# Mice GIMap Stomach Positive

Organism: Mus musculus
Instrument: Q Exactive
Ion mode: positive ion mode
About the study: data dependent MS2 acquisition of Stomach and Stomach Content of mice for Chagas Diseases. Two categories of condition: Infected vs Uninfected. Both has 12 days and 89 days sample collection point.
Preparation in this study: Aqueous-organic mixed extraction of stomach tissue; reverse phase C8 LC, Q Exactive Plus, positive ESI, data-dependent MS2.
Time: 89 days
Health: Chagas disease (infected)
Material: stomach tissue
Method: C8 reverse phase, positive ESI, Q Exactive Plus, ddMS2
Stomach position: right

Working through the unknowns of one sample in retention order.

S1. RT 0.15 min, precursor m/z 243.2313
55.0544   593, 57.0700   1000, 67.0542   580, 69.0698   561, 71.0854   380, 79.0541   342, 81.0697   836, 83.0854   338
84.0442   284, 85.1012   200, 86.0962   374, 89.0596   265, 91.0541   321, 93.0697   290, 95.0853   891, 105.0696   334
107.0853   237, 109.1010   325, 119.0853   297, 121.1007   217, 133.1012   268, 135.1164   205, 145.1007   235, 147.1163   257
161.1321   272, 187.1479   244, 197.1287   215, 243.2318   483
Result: Small ions: 89.0596 C4H9O2+, 85.1012 C6H13+, 83.0854 C6H11+, 71.0854 C5H11+, 69.0698 C5H9+, 57.0700 C4H9+, 55.0544 C4H7+. Possible markers: 89.0596 (polyethylene glycol unit). Formula: undetermined. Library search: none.

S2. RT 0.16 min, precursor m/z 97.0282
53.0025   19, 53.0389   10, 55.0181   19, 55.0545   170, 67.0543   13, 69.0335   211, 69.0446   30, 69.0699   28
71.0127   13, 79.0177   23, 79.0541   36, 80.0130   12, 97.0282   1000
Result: C5H5O2+; most likely C5H4O2 as [M+H]+. No structure assigned.

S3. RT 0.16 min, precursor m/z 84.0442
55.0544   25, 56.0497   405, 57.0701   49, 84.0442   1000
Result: C4H6NO+; most likely C4H5NO as [M+H]+. No structure assigned. Confidence 0.80.
Peak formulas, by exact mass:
- 56.0497: C3H6N+ (CO lost)
- 84.0442: precursor

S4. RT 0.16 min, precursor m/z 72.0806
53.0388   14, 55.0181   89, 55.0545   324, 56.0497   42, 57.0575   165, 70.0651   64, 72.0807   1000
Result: C4H10N+; most likely C4H9N as [M+H]+. No structure assigned. Confidence 0.88.
Candidates, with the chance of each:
- Pyrrolidine, C1CCNC1 as [M+H]+ (0.42)
- 1-amino-2-methylpropan-2-ol, CC(C)(O)CN as [M+H-H2O]+ (0.05)
- other (0.53)
Peak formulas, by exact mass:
- 55.0545: C4H7+ (NH3 lost)
- 56.0497: C3H6N+ (CH4 lost)
- 72.0807: precursor

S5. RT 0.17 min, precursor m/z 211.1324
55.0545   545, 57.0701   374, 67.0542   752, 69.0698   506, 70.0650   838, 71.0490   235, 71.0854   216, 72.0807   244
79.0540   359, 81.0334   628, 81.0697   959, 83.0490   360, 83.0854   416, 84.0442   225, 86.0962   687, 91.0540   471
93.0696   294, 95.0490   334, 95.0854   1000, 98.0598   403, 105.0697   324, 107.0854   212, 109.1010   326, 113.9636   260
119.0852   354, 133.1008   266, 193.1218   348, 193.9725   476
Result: Neutral losses: H2O to 193.1218. Small ions: 133.1008 C10H13+, 119.0852 C9H11+, 109.1010 C8H13+, 107.0854 C8H11+, 105.0697 C8H9+, 95.0854 C7H11+, 95.0490 C6H7O+, 93.0696 C7H9+, 91.0540 C7H7+, 86.0962 C5H12N+, 83.0854 C6H11+, 83.0490 C5H7O+, 81.0697 C6H9+, 81.0334 C5H5O+, 79.0540 C6H7+, 72.0807 C4H10N+, 71.0854 C5H11+, 71.0490 C4H7O+, 69.0698 C5H9+, 67.0542 C5H7+, 57.0701 C4H9+, 55.0545 C4H7+. Possible markers: 91.0540 (benzyl or tropylium), 86.0962 (leucine or isoleucine immonium). Formula: undetermined. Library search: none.

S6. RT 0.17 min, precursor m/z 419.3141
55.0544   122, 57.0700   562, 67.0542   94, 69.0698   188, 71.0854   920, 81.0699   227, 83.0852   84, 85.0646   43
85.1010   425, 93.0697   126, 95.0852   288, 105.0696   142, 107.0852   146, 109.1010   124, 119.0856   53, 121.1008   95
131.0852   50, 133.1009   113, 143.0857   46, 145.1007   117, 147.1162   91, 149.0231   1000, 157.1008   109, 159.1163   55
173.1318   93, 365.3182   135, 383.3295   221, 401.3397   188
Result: [M+H]+ of C26H42O4; probably Diisononyl phthalate, CC(C)CCCCCCOC(=O)c1ccccc1C(=O)OCCCCCCC(C)C or a near isomer. Likely class: Benzene and substituted derivatives. Confidence 0.83.
Candidates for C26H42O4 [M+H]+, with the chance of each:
- Diisononyl phthalate, CC(C)CCCCCCOC(=O)c1ccccc1C(=O)OCCCCCCC(C)C (0.45)
- Maxacalcitol, C=C1C(=CC=C2CCCC3(C)C2CCC3C(C)OCCC(C)(C)O)CC(O)CC1O (0.09)
- bis(2,3-dimethylheptan-2-yl) benzene-1,2-dicarboxylate, CCCCC(C)C(C)(C)OC(=O)c1ccccc1C(=O)OC(C)(C)C(C)CCCC (0.04)
- other (0.42)
Peak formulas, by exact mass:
- 55.0544: C4H7+
- 57.0700: C4H9+
- 67.0542: C5H7+
- 69.0698: C5H9+
- 71.0854: C5H11+
- 81.0699: C6H9+
- 83.0852: C6H11+
- 85.0646: C5H9O+
- 85.1010: C6H13+
- 93.0697: C7H9+
- 95.0852: C7H11+
- 105.0696: C8H9+
- 107.0852: C8H11+
- 109.1010: C8H13+
- 119.0856: C9H11+
- 121.1008: C9H13+
- 131.0852: C10H11+
- 133.1009: C10H13+
- 143.0857: C11H11+
- 145.1007: C11H13+
- 147.1162: C11H15+
- 149.0231: C8H5O3+
- 157.1008: C12H13+
- 159.1163: C12H15+
- 173.1318: C13H17+

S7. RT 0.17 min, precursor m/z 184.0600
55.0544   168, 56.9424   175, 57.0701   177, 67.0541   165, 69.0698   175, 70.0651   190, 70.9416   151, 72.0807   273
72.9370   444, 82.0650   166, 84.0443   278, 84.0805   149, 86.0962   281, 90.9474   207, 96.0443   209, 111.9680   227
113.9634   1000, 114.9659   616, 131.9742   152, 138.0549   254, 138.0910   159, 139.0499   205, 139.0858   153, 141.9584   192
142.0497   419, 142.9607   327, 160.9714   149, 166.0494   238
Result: The ion is C8H10NO4+. This scan alone may not settle the call.

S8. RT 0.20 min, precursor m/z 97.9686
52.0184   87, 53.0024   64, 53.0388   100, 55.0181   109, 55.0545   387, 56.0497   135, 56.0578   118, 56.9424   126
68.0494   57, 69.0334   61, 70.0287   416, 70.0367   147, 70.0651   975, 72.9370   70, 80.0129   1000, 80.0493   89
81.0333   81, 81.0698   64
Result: Formula: undetermined. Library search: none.
